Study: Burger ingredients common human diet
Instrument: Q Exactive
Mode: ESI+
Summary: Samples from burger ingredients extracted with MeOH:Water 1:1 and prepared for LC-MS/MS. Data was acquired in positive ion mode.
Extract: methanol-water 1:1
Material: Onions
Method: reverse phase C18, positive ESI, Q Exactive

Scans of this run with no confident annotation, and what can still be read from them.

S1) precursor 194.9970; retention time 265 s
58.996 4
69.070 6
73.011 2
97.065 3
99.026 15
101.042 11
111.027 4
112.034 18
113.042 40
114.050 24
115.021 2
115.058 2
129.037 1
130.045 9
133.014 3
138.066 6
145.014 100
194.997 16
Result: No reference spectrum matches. No formula scored well.

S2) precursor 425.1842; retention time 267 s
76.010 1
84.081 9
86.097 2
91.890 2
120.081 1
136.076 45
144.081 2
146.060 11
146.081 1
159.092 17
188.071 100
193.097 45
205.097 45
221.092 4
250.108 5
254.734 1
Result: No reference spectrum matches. Candidate ion formulas, none certain: C20H30N2O6P+ (89% of fragment height); C25H26N2NaO3+ (89% of fragment height). Top candidate: [M+H]+ of C20H29N2O6P. Assuming C20H30N2O6P+: peaks explained: 205.097 C11H13N2O2+, 193.097 C10H13N2O2+, 188.071 C11H10NO2+, 159.092 C10H11N2+, 146.060 C9H8NO+, 136.076 C8H10NO+, 84.081 C5H10N+.

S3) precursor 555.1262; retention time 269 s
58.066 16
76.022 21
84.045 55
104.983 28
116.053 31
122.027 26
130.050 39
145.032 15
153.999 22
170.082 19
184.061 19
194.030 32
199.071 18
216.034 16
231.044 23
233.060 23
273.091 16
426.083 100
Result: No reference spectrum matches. Candidate ion formulas, none certain: C27H27N2O7S2+ (92% of fragment height). Losses from the precursor: C5H7NO3 to 426.083. Low-mass fragments fit 170.082 C8H12NO3+, 130.050 C5H8NO3+, 84.045 C4H6NO+.

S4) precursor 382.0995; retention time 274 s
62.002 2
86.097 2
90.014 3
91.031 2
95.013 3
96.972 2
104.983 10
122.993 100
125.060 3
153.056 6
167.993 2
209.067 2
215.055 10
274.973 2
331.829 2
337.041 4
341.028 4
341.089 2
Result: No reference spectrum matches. Candidate ion formulas, none certain: C14H24NO7S2+ (70% of fragment height).

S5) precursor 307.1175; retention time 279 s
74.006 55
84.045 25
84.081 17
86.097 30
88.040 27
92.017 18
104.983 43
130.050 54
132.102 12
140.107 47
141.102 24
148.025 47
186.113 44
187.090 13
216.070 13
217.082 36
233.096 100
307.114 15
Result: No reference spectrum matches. No formula scored well. Low-mass fragments fit 141.102 C7H13N2O+, 140.107 C8H14NO+, 132.102 C6H14NO2+, 130.050 C5H8NO3+, 88.040 C3H6NO2+, 86.097 C5H12N+, 84.081 C5H10N+, 84.045 C4H6NO+.

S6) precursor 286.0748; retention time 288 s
73.011 2
84.081 2
89.006 5 C3H5OS+ loss of C9H11NO4
112.076 3
122.060 5 C7H8NO+ loss of C5H8O4S
126.055 17 C6H8NO2+ loss of C6H8O3S
129.102 3
138.055 3
140.071 3
147.044 3
150.055 100 C8H8NO2+ loss of C4H8O3S
152.071 9 C8H10NO2+ loss of C4H6O3S
168.066 49 C8H10NO3+ loss of C4H6O2S
178.050 81 C9H8NO3+ loss of C3H8O2S
178.086 3
196.061 53 C9H10NO4+ loss of C3H6OS
222.059 4
286.074 4 C12H16NO5S+ precursor
Result: Ion C12H16NO5S+, likely [M+H]+ of C12H15NO5S; structure open.

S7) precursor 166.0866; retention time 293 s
91.054 2
93.070 4
102.022 5
103.055 1
120.045 1
120.053 1
120.081 100 C8H10N+ phenylalanine immonium
124.087 4
138.092 33 C8H12NO+ loss of CO
142.967 13
142.978 3
148.048 8
166.087 70 C9H12NO2+ precursor
Result: Likely Phenylalanine, NC(Cc1ccccc1)C(=O)O (C9H11NO2, [M+H]+). Likely class: Carboxylic acids and derivatives.
Ranked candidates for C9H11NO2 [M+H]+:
Phenylalanine, NC(Cc1ccccc1)C(=O)O 0.85
something else 0.15

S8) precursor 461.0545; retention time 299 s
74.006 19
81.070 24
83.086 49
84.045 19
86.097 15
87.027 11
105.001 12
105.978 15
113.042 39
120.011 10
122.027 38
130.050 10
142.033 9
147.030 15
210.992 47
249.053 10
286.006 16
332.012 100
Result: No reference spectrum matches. No formula scored well. Losses from the precursor: C5H7NO3 to 332.012. Low-mass fragments fit 130.050 C5H8NO3+, 86.097 C5H12N+, 84.045 C4H6NO+, 83.086 C6H11+, 81.070 C6H9+.

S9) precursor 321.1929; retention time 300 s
70.065 31 C4H8N+
72.081 19 C4H10N+
97.076 15 C5H9N2+
112.087 6 C5H10N3+
114.103 100 C5H12N3+
136.112 9 C9H14N+ loss of C7H11N3O3
175.135 7
188.144 8 C13H18N+ loss of C3H7N3O3
190.159 96 C13H20N+ loss of C3H5N3O3
215.156 6
216.139 24 C14H18NO+ loss of C2H7N3O2
232.181 30 C14H22N3+ loss of C2H3NO3
233.165 35 C14H21N2O+ loss of C2H4N2O2
249.208 74 C14H25N4+ loss of C2O3
258.161 21 C15H20N3O+ loss of CH5NO2
275.187 19 C15H23N4O+ loss of CH2O2
293.198 17 C15H25N4O2+ loss of CO
321.193 84 C16H25N4O3+ precursor
Result: Tentative composition C16H25N4O3+.

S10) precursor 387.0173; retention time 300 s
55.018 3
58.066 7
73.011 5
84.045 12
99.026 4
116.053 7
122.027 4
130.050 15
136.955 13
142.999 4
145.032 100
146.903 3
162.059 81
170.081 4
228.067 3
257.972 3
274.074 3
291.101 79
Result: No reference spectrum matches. No formula scored well. Low-mass fragments fit 130.050 C5H8NO3+, 84.045 C4H6NO+, 58.066 C3H8N+.

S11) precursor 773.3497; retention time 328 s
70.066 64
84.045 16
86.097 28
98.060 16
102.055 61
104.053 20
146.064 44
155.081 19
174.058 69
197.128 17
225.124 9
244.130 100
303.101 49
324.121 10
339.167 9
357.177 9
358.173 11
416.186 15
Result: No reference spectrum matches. No formula scored well. Low-mass fragments fit 155.081 C7H11N2O2+, 102.055 C4H8NO2+, 98.060 C5H8NO+, 86.097 C5H12N+, 84.045 C4H6NO+, 70.066 C4H8N+.

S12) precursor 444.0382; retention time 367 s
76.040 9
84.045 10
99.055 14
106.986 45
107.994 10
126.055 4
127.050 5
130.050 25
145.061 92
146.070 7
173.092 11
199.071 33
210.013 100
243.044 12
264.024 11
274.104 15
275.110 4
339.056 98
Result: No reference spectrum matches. Candidate ion formulas, none certain: C12H18N3O11S2+ (92% of fragment height). Low-mass fragments fit 173.092 C7H13N2O3+, 145.061 C5H9N2O3+, 130.050 C5H8NO3+, 99.055 C4H7N2O+, 84.045 C4H6NO+, 76.040 C2H6NO2+.

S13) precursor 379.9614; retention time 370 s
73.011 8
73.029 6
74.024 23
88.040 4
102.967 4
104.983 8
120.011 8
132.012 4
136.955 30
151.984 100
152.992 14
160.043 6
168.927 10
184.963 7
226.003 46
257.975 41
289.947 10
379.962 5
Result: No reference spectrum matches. No formula scored well. Low-mass fragments fit 74.024 C2H4NO2+, 73.029 C3H5O2+.

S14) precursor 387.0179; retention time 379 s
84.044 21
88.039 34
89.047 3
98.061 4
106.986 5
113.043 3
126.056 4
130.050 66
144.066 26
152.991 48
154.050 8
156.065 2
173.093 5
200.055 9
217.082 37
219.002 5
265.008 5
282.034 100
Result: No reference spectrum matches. No formula scored well. Low-mass fragments fit 154.050 C7H8NO3+, 144.066 C6H10NO3+, 130.050 C5H8NO3+, 88.039 C3H6NO2+, 84.044 C4H6NO+.

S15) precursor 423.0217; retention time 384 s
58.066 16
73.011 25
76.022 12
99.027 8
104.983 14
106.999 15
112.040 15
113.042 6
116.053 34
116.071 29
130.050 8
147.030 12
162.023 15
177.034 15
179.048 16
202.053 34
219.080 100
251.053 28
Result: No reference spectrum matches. No formula scored well. Low-mass fragments fit 130.050 C5H8NO3+, 116.071 C5H10NO2+, 112.040 C5H6NO2+, 58.066 C3H8N+.
